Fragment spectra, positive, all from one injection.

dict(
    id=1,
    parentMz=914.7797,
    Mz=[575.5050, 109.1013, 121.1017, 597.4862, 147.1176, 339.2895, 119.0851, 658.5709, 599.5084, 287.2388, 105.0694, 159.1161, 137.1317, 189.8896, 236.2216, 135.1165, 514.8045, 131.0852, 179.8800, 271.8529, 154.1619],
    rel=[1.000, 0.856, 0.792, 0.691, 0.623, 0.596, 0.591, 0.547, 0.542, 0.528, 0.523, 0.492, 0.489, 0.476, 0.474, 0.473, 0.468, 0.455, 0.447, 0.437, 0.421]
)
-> Tentative composition C57H104NO7+. This scan alone may not settle the call. tR 1139 s. Collision energy 30.
Structure candidates for C57H100O7 [M+NH4]+, most likely first: CCCCCCCCCCC=CCCCCCCCCCCCC(=O)OCC1OC(OC2CCC3(C)C(=CCC4C3CCC3(C)C(C(C)CCCC(C)C)CCC43)C2)C(O)C(O)C1O 0.07 | CCCCCCCCCCCCCCCCCCCCCCC(=O)OCC1OC(OC2CCC3(C)C(=CCC4C3CCC3(C)C(C(C)C=CC(C)C(C)C)CCC43)C2)C(O)C(O)C1O 0.04 | CCCCCCCCC=CCCCCCCCCCCCC(=O)OCC1OC(OC2CCC3(C)C(=CCC4C3CCC3(C)C(C(C)CCC(CC)C(C)C)CCC43)C2)C(O)C(O)C1O 0.03 | other 0.86
Peak assignments: 105.0694 C8H9+ | 109.1013 C8H13+ | 119.0851 C9H11+ | 121.1017 C9H13+ | 131.0852 C10H11+ | 135.1165 C10H15+ | 137.1317 C10H17+ | 159.1161 C12H15+ | 339.2895 C21H39O3+ | 597.4862 C39H65O4+

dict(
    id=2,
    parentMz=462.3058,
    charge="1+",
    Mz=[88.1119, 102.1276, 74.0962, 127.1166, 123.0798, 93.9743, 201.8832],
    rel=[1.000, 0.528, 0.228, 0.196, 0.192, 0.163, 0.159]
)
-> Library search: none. Ranked ion formulas (unconfirmed): C23H44NO8+ (score 0.74, explains 68%). By mass alone: 123.0798 C8H11O+, 102.1276 C6H16N+, 88.1119 C5H14N+, 74.0962 C4H12N+. tR 1140 s. Collision energy 30.

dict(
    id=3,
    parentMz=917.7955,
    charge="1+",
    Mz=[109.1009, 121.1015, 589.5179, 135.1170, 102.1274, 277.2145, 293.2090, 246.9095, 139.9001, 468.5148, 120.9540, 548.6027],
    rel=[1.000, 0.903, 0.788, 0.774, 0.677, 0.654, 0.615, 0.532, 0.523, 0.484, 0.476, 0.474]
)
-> Tentative composition C61H105O5+. tR 1140 s. Collision energy 30.

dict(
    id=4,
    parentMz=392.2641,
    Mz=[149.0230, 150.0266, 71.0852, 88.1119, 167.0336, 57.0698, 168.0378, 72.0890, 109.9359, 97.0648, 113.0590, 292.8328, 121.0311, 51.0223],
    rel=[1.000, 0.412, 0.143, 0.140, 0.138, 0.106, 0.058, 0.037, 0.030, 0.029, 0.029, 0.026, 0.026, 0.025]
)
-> Tentative composition C19H38NO7+. This ion alone may not settle the call. The spectrum may be mixed. tR 1140 s. Collision energy 30.
Peak assignments: 57.0698 C4H9+ | 71.0852 C5H11+ | 88.1119 C5H14N+ | 149.0230 C8H5O3+ | 167.0336 C8H7O4+

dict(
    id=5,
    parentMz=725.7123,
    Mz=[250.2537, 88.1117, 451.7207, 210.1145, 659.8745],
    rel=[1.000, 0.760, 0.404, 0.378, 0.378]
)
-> Tentative composition C45H93N2O4+. This scan alone may not settle the call. The spectrum may be mixed. tR 1140 s. Collision energy 30.

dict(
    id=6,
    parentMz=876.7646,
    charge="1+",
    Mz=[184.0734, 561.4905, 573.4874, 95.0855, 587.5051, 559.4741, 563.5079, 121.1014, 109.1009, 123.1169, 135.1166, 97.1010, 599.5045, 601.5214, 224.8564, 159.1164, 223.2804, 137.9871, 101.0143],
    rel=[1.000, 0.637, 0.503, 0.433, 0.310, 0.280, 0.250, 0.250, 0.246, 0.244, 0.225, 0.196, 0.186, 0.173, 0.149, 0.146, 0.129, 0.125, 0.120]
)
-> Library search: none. No confident formula. By mass alone: 159.1164 C12H15+, 135.1166 C10H15+, 123.1169 C9H15+, 121.1014 C9H13+, 109.1009 C8H13+, 97.1010 C7H13+, 95.0855 C7H11+. tR 1141 s. Collision energy 30.

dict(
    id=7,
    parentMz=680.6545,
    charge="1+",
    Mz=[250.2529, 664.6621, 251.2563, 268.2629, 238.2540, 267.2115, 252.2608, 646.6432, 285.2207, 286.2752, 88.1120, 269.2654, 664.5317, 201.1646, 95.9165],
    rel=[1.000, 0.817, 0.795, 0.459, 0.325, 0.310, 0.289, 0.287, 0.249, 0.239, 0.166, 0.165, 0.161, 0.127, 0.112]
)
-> Composition C43H86NO4+; not identified further. This scan alone may not settle the call. tR 1141 s. Collision energy 30.

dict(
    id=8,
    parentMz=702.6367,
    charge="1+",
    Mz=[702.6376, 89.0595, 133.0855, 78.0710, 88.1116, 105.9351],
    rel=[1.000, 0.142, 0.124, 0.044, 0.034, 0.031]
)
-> Likely the lipid Cer 43:1;O3 (C43H85NO4, [M+Na]+). This ion alone may not settle the call. tR 1141 s. Collision energy 30.
Peak assignments: 88.1116 C5H14N+ | 702.6376 C43H85NNaO4+ (precursor)

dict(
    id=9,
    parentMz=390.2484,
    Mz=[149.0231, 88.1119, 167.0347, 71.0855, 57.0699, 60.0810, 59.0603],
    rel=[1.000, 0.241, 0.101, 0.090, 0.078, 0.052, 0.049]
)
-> Tentative composition C19H36NO7+. This ion alone may not settle the call. tR 1141 s. Collision energy 30.
Peak assignments: 57.0699 C4H9+ | 60.0810 C3H10N+ | 71.0855 C5H11+ | 88.1119 C5H14N+ | 149.0231 C8H5O3+

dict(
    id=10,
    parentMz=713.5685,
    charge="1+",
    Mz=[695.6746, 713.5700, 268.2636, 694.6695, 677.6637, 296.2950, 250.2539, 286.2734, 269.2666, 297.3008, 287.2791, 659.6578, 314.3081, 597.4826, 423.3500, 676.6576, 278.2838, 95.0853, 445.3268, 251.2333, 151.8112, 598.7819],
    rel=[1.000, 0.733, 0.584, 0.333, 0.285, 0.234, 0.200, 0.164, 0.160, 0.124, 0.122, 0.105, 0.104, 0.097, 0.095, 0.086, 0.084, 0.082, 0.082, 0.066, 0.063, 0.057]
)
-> Composition C43H78NaO6+; not identified further. This ion alone may not settle the call. Some main peaks are unassigned, so the spectrum may be mixed. tR 1141 s. Collision energy 30.

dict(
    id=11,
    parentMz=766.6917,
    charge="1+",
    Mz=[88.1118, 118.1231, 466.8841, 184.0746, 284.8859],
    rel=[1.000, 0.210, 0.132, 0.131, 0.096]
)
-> Tentative composition C47H92NO6+. tR 1141 s. Collision energy 30.
Peak assignments: 184.0746 C12H10NO+

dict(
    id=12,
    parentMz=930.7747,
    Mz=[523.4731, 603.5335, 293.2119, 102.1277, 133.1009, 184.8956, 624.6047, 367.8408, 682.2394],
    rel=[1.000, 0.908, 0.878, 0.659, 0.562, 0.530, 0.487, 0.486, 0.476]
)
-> Tentatively the lipid HexCer 51:4;O3 (C57H105NO9, [M+H-H2O]+). This scan alone may not settle the call. The spectrum may be mixed. tR 1141 s. Collision energy 30.
Peak assignments: 102.1277 C6H16N+ | 133.1009 C10H13+ | 523.4731 C36H61NO+• | 603.5335 C39H71O4+ | 624.6047 C43H78NO+

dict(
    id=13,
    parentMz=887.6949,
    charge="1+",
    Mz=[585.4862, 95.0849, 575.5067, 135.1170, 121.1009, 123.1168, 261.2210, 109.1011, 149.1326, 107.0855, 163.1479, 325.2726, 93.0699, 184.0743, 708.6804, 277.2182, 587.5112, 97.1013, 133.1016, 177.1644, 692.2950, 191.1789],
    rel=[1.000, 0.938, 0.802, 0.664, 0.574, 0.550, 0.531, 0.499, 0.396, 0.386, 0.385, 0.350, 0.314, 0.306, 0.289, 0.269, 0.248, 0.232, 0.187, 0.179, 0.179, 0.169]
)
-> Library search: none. No confident formula. By mass alone: 163.1479 C12H19+, 149.1326 C11H17+, 135.1170 C10H15+, 123.1168 C9H15+, 121.1009 C9H13+, 109.1011 C8H13+, 107.0855 C8H11+, 97.1013 C7H13+, 95.0849 C7H11+, 93.0699 C7H9+. tR 1142 s. Collision energy 30.

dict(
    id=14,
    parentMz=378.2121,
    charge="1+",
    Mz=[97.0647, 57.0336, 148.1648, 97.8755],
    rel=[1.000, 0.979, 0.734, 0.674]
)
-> Composition C17H32NO8+; not identified further. This scan alone may not settle the call. tR 1142 s. Collision energy 30.
Peak assignments: 57.0336 C3H5O+ | 97.0647 C6H9O+

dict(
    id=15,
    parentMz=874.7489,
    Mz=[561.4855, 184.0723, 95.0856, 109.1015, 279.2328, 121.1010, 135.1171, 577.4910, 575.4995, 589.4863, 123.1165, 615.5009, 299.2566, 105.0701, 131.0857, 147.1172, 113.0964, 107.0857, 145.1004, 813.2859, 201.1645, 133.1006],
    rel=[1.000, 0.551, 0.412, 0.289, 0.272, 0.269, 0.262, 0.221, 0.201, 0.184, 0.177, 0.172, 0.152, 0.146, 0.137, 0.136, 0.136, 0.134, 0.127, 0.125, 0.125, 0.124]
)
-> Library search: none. No confident formula. By mass alone: 133.1006 C10H13+, 131.0857 C10H11+, 123.1165 C9H15+, 121.1010 C9H13+, 107.0857 C8H11+, 105.0701 C8H9+, 95.0856 C7H11+. tR 1142 s. Collision energy 30.

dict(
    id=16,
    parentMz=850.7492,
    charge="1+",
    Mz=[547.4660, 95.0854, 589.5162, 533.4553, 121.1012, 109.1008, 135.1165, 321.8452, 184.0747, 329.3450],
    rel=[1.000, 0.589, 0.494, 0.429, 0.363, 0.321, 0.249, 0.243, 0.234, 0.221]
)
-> Tentative composition C52H100NO7+. This scan alone may not settle the call. tR 1142 s. Collision energy 30.
Peak assignments: 95.0854 C7H11+ | 109.1008 C8H13+ | 121.1012 C9H13+ | 135.1165 C10H15+ | 184.0747 C12H10NO+ | 533.4553 C34H61O4+ | 589.5162 C38H69O4+

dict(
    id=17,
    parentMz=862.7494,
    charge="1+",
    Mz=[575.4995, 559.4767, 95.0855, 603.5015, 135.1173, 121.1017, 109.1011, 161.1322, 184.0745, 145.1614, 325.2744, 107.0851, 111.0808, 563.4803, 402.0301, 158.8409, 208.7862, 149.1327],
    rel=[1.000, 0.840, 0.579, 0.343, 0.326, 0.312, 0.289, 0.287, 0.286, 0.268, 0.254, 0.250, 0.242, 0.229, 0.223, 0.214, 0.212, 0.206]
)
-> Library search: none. No confident formula. By mass alone: 161.1322 C12H17+, 109.1011 C8H13+, 107.0851 C8H11+, 95.0855 C7H11+. tR 1142 s. Collision energy 30.

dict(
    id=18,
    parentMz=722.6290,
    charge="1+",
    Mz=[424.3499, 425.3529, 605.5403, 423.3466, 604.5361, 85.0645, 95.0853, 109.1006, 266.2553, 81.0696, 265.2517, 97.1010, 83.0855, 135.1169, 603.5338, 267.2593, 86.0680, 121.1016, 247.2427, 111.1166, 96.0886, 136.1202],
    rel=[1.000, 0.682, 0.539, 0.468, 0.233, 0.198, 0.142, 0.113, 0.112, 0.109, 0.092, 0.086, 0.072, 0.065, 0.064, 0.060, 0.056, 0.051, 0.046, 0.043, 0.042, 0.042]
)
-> Composition C44H84NO6+; not identified further. tR 1143 s. Collision energy 30.

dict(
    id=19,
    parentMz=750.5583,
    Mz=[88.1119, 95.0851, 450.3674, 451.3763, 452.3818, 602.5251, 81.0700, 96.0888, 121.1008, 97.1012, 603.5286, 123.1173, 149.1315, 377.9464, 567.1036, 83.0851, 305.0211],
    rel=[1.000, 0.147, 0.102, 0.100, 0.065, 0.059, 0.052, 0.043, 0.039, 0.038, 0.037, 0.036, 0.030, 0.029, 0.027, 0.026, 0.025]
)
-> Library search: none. No confident formula. By mass alone: 95.0851 C7H11+, 88.1119 C5H14N+, 81.0700 C6H9+. The spectrum may be mixed. tR 1143 s. Collision energy 30.

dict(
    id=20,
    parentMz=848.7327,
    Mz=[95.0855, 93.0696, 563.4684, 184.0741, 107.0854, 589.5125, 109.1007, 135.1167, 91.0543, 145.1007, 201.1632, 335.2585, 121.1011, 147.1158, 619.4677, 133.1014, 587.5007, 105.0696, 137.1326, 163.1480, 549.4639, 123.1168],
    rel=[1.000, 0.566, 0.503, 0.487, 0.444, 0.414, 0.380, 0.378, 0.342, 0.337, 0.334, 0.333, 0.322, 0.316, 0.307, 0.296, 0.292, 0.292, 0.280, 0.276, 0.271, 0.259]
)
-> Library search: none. No confident formula. By mass alone: 163.1480 C12H19+, 145.1007 C11H13+, 137.1326 C10H17+, 135.1167 C10H15+, 123.1168 C9H15+, 121.1011 C9H13+, 109.1007 C8H13+, 107.0854 C8H11+, 105.0696 C8H9+, 95.0855 C7H11+, 93.0696 C7H9+, 91.0543 C7H7+. Possible markers: 91.0543 (benzyl or tropylium). The spectrum may be mixed. tR 1143 s. Collision energy 30.

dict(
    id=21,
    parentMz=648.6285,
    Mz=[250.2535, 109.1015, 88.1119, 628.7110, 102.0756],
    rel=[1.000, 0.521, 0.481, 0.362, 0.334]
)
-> Tentative composition C42H82NO3+. tR 1143 s. Collision energy 30.

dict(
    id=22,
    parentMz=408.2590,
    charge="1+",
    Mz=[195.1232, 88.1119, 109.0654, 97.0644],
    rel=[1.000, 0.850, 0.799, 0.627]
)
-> Tentative composition C19H38NO8+. tR 1143 s. Collision energy 30.
Peak assignments: 88.1119 C5H14N+ | 97.0644 C6H9O+ | 109.0654 C7H9O+ | 195.1232 C8H19O5+

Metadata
Organism: Caenorhabditis elegans
MS platform: Thermo Orbitrap ID-X Tribrid
Time: day 1 adult
Material: whole worms (day 1 adults)
Genotype: wild type
Medium: NGM plates with OP50, 51 mM NaCl
Method: positive mode lipidomics, C18
Sample: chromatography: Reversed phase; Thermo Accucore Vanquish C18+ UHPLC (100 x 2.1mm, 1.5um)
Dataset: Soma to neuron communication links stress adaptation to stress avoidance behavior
